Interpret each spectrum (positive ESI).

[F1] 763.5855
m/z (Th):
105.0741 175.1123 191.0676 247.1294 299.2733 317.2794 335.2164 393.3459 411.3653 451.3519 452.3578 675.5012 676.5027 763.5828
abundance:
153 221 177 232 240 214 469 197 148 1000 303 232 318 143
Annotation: Formula: undetermined. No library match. Elutes at 670 s.

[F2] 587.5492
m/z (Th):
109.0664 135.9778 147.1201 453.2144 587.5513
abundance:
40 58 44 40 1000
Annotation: Tentative composition C36H72N2NaO2+. This ion alone may not settle the call. Elutes at 682 s.

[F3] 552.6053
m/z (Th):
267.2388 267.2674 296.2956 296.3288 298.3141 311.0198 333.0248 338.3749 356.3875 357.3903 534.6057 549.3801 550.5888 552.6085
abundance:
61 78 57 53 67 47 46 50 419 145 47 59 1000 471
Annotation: Ion formula C37H78NO+; adduct and structure open. This scan alone may not settle the call. Elutes at 687 s.

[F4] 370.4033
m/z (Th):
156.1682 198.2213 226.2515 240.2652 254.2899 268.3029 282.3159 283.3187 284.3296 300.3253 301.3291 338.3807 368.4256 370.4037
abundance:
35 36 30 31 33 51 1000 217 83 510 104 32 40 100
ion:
- - - - - [C18H38N+] [C19H40N+] - - - - - - [C24H52NO+ precursor]
Annotation: Tentative composition C24H52NO+. This scan alone may not settle the call. Estimated probability 0.85. Elutes at 688 s.

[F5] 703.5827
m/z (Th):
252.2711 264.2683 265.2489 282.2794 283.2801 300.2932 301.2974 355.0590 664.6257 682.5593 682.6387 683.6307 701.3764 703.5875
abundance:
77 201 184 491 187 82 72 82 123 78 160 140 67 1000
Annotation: Tentatively the lipid HexCer 33:1;O2 (C39H75NO8, [M+NH4]+). Elutes at 689 s.

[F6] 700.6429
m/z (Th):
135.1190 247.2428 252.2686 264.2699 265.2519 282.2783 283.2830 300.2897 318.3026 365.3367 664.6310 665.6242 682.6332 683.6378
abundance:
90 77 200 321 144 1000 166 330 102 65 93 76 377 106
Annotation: Ion formula C42H86NO6+; adduct and structure open. This scan alone may not settle the call. Elutes at 690 s.

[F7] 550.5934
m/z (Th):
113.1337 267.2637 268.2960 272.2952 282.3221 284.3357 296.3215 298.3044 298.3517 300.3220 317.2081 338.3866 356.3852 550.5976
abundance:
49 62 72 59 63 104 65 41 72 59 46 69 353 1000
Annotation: Tentative composition C37H76NO+. This scan alone may not settle the call. Elutes at 704 s.

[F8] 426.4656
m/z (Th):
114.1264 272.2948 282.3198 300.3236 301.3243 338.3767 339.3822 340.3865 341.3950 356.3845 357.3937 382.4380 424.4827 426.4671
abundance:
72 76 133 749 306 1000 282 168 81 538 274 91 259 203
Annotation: Tentative composition C28H60NO+. This scan alone may not settle the call. Elutes at 708 s.

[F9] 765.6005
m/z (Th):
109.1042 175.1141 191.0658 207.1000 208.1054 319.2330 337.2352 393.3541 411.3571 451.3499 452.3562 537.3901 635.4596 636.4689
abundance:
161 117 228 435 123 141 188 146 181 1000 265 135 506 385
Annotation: Formula: undetermined. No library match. Elutes at 709 s.

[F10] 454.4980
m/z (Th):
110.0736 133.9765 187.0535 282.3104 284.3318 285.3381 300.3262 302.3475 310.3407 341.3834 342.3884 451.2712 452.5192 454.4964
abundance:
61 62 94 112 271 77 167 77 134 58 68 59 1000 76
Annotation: Tentative composition C30H64NO+. This scan alone may not settle the call. Much of the strong signal is not assigned to this ion. Elutes at 712 s.

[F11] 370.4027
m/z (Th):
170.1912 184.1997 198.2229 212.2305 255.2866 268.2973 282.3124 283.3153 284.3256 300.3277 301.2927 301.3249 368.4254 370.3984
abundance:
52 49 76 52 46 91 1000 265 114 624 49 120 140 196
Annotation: Tentative composition C24H52NO+. This scan alone may not settle the call. Much of the strong signal is not assigned to this ion. Elutes at 719 s.

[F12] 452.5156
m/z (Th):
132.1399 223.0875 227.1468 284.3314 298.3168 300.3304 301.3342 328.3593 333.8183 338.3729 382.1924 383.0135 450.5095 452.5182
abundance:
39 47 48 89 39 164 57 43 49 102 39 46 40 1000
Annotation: Tentative composition C31H66N+. This scan alone may not settle the call. Elutes at 724 s.

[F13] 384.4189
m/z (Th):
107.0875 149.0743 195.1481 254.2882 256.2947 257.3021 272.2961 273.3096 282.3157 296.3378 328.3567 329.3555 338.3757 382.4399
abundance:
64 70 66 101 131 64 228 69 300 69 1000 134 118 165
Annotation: Ion formula C25H54NO+; adduct and structure open. This scan alone may not settle the call. Elutes at 726 s.

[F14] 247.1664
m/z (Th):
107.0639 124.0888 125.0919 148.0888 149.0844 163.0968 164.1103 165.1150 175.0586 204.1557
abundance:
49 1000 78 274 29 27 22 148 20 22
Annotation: Tentative composition C12H19N6+. This ion alone may not settle the call. Much of the strong signal is not assigned to this ion. Elutes at 733 s.

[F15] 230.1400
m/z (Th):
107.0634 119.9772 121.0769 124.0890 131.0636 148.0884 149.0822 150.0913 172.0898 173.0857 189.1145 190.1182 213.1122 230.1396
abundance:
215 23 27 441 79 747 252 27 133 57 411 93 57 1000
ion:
- - - - - [C8H10N3+] [C7H9N4+] - - - [C10H13N4+] - - [C12H16N5+ precursor]
Annotation: Ion formula C12H16N5+; adduct and structure open. This scan alone may not settle the call. Estimated probability 0.98. Elutes at 735 s.

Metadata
The study covers: Trachymyrmex septentrionalis, Trichoderma sp. JKS1884
MS platform: maXis
Time: day 0
Treatment: untreated (dry)
Material: fungus garden
Extract: dichloromethane:methanol 2:1
Study: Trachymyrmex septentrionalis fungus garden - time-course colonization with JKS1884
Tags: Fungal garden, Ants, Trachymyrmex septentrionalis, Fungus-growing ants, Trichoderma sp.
